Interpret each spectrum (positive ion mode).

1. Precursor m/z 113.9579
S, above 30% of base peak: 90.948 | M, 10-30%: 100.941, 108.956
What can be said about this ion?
Likely inorganic or metal-containing ion. This scan alone may not settle the call. Estimated probability 0.57. Retention 742 s.

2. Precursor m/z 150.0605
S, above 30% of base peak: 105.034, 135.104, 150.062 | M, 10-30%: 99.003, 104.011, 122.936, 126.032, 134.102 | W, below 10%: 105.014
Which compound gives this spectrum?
Ion formula probably C7H10NaO2+. The selected precursor is its M+1 isotope peak. Retention 744 s.

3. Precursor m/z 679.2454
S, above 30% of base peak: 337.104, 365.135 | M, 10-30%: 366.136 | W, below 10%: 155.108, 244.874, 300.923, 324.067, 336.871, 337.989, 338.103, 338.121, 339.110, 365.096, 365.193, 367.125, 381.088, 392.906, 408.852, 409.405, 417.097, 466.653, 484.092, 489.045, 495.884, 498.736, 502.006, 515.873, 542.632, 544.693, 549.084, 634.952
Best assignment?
Ion formula probably C35H35N8O5S+. This scan alone may not settle the call. Estimated probability 0.72. Retention 760 s.
Structure candidates for C35H34N8O5S [M+H]+, most likely first: 0.20 [C-]#[N+]C(=Cc1cc2c(s1)-c1ccc(N(C)CCOC(=O)NCc3ccc(COc4nc(N)nc5nc[nH]c45)cc3)cc1C2(C)C)C(=O)OC; 0.10 COC(=O)C(C#N)=Cc1cc2c(s1)-c1ccc(N(C)CCOC(=O)NCc3ccc(COc4nc(N)nc5nc[nH]c45)cc3)cc1C2(C)C; 0.70 not listed

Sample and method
Sample origin: Homo sapiens
Instrument: maXis
Sample: material: feces
Title: Danone fermentation study
